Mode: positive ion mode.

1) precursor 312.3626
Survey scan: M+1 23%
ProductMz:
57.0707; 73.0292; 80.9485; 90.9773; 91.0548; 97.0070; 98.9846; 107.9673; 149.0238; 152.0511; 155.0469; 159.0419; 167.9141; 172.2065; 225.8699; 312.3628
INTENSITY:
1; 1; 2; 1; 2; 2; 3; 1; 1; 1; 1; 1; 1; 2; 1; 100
Fragments with one fitting formula: 172.2065 C11H26N+, 91.0548 C7H7+. Possible markers: 91.0548 (benzyl or tropylium). It comes off at 165 s. CE 27.5.

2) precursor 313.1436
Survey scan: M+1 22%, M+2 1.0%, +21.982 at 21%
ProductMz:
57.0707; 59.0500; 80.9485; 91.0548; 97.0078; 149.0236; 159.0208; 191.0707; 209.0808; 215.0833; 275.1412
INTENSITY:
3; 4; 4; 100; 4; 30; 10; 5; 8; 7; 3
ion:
-; -; -; C7H7+; -; C8H5O3+; -; C11H11O3+; C11H13O4+; -; -
[M+H]+ of C19H20O4; probably Benzyl butyl phthalate, CCCCOC(=O)c1ccccc1C(=O)OCc1ccccc1 or a near isomer. Likely class: Benzene and substituted derivatives. (p = 0.83). It comes off at 165 s. CE 27.5.
Possible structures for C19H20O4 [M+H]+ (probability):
  Benzyl butyl phthalate, CCCCOC(=O)c1ccccc1C(=O)OCc1ccccc1 0.83
  none of these 0.17

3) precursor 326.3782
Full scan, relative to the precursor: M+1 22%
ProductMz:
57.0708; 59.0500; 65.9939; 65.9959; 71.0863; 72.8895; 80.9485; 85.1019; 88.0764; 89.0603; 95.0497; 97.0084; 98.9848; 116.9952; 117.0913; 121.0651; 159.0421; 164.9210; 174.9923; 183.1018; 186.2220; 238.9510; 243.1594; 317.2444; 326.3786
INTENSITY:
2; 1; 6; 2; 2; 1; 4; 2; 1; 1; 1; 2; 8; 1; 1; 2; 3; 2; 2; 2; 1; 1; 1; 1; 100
Ion formula probably C22H48N+. This spectrum alone may not be enough to confirm it. It comes off at 166 s. CE 27.5.

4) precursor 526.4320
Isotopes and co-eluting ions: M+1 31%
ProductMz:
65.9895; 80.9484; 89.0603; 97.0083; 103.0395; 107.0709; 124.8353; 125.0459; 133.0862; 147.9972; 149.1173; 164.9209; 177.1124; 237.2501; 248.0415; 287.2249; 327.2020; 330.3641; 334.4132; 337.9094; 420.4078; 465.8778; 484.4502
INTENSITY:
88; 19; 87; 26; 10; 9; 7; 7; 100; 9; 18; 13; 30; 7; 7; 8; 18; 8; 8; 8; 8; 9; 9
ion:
-; -; -; -; C4H7O3+; C4H11O3+; -; -; -; -; C7H17O3+; -; -; -; -; -; C14H31O8+; -; -; -; -; -; -
C27H60NO8+; most likely C27H56O8 as [M+NH4]+. No structure assigned. Likely class: Organooxygen compounds. A better scan would help confirm this. (p = 0.86). It comes off at 166 s. CE 27.5.
Possible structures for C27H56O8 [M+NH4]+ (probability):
  CCCCCCCCCCCCCOCCOCCOCCOCCOCCOCCOCCO 0.22
  CC(C)CCCCCCCCCCOCCOCCOCCOCCOCCOCCOCCO 0.06
  CCCCCCCCCCCC(C)OCCOCCOCCOCCOCCOCCOCCO (in silico) 0.03
  none of these 0.69

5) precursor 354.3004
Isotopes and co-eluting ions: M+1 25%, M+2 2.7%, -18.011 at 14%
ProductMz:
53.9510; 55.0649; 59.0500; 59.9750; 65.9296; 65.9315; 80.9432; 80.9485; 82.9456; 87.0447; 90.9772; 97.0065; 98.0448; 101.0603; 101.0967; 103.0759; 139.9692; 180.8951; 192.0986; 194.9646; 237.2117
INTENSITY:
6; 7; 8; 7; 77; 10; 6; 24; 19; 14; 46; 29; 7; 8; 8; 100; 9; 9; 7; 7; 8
Ion formula probably C21H40NO3+. Much of the strong signal is not assigned to this ion. It comes off at 167 s. CE 27.5.

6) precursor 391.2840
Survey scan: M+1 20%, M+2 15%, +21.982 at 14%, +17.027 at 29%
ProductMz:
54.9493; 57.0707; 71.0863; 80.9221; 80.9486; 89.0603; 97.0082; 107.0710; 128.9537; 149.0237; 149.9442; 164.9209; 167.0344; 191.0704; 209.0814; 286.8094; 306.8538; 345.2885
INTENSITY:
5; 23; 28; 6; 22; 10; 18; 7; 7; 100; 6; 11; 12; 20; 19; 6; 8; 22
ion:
-; C4H9+; C5H11+; -; -; -; -; C4H11O3+; -; C8H5O3+; -; -; C8H7O4+; C11H11O3+; C11H13O4+; -; -; -
Ion formula probably C24H39O4+. Likely class: Benzene and substituted derivatives. (p = 0.65). It comes off at 167 s. CE 27.5.

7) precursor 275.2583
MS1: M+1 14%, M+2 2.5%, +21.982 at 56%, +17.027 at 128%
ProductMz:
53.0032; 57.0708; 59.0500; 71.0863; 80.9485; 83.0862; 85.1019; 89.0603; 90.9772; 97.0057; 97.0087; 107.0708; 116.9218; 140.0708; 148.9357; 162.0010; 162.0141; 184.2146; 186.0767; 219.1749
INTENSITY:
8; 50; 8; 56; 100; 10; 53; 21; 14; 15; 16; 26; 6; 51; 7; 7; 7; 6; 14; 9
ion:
-; C4H9+; C3H7O+; C5H11+; -; C6H11+; C6H13+; -; -; -; -; C4H11O3+; -; -; -; -; -; -; -; -
Composition C16H35O3+; not identified further. Likely class: Organooxygen compounds. (p = 1.00). It comes off at 167 s. CE 27.5.

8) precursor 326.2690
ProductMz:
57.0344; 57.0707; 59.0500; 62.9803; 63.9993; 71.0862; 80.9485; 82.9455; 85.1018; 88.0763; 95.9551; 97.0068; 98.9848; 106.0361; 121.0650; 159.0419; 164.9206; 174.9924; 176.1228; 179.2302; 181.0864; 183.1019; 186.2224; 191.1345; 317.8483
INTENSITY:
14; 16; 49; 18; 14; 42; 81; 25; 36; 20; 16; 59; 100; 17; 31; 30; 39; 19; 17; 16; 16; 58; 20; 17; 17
Composition C19H36NO3+; not identified further. The spectrum may be mixed. It comes off at 167 s. CE 27.5.

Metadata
Acquired on: Thermo Q Exactive Orbitrap
Study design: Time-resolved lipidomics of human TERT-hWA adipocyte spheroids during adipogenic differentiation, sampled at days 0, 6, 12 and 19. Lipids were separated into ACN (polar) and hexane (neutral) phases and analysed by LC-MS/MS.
Run type: blank
Method: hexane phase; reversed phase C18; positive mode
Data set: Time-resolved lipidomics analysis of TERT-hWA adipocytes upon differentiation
